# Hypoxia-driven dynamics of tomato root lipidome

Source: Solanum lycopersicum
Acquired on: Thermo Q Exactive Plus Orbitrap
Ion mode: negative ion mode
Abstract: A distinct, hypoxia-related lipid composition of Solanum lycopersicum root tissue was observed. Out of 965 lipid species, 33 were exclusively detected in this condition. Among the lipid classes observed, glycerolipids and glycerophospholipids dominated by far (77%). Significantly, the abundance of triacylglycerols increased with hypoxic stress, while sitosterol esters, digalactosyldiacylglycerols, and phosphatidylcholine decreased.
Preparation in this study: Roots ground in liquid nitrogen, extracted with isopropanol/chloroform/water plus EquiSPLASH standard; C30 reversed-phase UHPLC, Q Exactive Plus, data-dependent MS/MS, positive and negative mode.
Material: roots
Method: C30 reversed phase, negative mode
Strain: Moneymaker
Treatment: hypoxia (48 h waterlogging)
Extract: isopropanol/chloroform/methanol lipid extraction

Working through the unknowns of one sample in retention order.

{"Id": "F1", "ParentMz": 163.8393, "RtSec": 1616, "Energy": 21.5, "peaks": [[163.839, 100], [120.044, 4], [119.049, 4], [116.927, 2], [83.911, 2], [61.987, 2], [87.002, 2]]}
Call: Likely inorganic or metal-containing ion. A better scan would help confirm this.

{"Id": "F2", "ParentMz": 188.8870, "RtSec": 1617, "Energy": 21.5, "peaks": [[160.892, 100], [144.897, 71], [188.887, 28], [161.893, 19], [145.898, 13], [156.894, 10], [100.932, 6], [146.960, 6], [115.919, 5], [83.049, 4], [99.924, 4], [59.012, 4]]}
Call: Likely inorganic or metal-containing ion.

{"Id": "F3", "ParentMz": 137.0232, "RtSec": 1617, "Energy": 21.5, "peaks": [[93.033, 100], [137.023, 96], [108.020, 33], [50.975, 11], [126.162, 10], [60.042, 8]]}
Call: Likely inorganic or metal-containing ion. A better scan would help confirm this.

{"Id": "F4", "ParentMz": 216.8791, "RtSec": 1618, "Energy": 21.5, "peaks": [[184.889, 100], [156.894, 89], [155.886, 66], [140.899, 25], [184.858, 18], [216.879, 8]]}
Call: Likely inorganic or metal-containing ion.

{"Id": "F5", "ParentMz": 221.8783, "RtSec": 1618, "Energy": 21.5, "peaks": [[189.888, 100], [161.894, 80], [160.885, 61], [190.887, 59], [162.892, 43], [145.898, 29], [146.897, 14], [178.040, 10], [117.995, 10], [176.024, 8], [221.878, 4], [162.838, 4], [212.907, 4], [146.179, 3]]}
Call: Likely inorganic or metal-containing ion.

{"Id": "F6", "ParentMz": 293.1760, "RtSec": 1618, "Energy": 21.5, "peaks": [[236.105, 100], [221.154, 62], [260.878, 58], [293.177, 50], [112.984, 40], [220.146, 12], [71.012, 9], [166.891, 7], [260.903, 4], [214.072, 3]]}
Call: C17H25O4-; most likely C17H26O4 as [M-H]-. No structure assigned. A better scan would help confirm this.
Peak assignments: 220.146 = C14H20O2-•; 221.154 = C14H21O2-; 236.105 = C13H16O4-•; 293.177 = C17H25O4- (precursor)

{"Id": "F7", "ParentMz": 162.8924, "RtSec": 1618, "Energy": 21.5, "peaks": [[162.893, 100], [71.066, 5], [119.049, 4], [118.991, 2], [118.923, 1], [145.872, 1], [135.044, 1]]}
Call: Likely inorganic or metal-containing ion. A better scan would help confirm this.

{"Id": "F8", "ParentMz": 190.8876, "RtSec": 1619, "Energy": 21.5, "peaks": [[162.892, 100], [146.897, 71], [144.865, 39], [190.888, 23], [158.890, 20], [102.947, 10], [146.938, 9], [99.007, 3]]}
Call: Likely inorganic or metal-containing ion.
